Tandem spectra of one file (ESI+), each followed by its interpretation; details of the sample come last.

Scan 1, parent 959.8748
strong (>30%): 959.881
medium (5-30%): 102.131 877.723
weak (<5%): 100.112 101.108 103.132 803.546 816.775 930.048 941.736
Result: Fragments with one fitting formula: 101.108 C5H13N2+, 100.112 C6H14N+. It comes off at 17.8 min.

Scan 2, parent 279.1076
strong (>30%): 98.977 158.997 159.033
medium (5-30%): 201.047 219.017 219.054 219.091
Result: Reads as metal adduct ion. It comes off at 18.1 min.

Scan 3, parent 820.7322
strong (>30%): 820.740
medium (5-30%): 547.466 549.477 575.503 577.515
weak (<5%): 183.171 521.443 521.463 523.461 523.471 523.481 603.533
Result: Ion formula C51H98NO6+; adduct and structure open. Class: Glycerolipids. It comes off at 18.1 min.
Annotated peaks: m/z 820.740 precursor | m/z 603.533 C39H71O4+ | m/z 575.503 C37H67O4+ | m/z 549.477 C34H63NO4+• | m/z 523.471 C33H63O4+ | m/z 521.443 C32H59NO4+•

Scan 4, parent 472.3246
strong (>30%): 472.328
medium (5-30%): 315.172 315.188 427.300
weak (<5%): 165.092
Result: Tentative composition C25H46NO7+. A better scan would help confirm this. It comes off at 18.2 min.

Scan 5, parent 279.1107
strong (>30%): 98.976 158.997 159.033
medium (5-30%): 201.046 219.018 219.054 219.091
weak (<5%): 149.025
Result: Reads as metal adduct ion. It comes off at 18.2 min.

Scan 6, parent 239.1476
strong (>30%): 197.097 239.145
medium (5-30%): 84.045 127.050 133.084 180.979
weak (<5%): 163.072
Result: Fragments with one fitting formula: 84.045 C4H6NO+. Commonly read as 84.045 (glutamate or glutamine fragment), though other structures fit. It comes off at 18.3 min.

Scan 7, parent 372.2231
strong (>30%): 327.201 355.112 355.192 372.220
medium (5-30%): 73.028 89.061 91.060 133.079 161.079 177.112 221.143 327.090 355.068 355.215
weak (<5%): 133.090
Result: Fragments with one fitting formula: 89.061 C4H9O2+, 73.028 C3H5O2+. It comes off at 18.3 min.

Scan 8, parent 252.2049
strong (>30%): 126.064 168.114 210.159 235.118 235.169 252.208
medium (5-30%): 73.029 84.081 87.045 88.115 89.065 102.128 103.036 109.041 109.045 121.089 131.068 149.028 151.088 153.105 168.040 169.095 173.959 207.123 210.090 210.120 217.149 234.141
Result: Losses from the precursor: C3H6 to 210.159. Fragments with one fitting formula: 102.128 C6H16N+, 84.081 C5H10N+. Commonly read as 84.081 (lysine or pipecolate immonium), though other structures fit. It comes off at 18.3 min.

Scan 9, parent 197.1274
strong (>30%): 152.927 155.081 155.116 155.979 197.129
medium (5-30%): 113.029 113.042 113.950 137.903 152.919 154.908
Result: Tentative composition C10H17N2O2+. Another ion of the same compound would help confirm this. It comes off at 18.4 min.

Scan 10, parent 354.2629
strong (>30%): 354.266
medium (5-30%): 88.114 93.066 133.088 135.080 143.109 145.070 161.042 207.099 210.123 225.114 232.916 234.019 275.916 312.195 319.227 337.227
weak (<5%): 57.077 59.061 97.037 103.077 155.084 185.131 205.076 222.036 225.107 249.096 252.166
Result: Tentative composition C20H36NO4+. It comes off at 18.4 min.

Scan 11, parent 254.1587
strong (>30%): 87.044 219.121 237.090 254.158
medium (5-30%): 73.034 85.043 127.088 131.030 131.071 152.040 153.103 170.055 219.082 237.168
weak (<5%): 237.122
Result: No confident match or formula. It comes off at 18.4 min.

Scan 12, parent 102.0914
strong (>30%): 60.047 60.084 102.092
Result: Tentative composition C5H12NO+. It comes off at 19.8 min.

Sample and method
Organism: Homo sapiens
Study design: Study of how chronic exercise training and an acute exercise session affect metabolic risk factors and adipose tissue in overweight adults. Adipose tissue was sampled before and one hour after a 1 h exercise session. Pooled plasma, lipid standards and experiment pools serve as controls.
Method: QTOF positive mode
Treatment: one hour after acute exercise
Material: subcutaneous adipose tissue
Data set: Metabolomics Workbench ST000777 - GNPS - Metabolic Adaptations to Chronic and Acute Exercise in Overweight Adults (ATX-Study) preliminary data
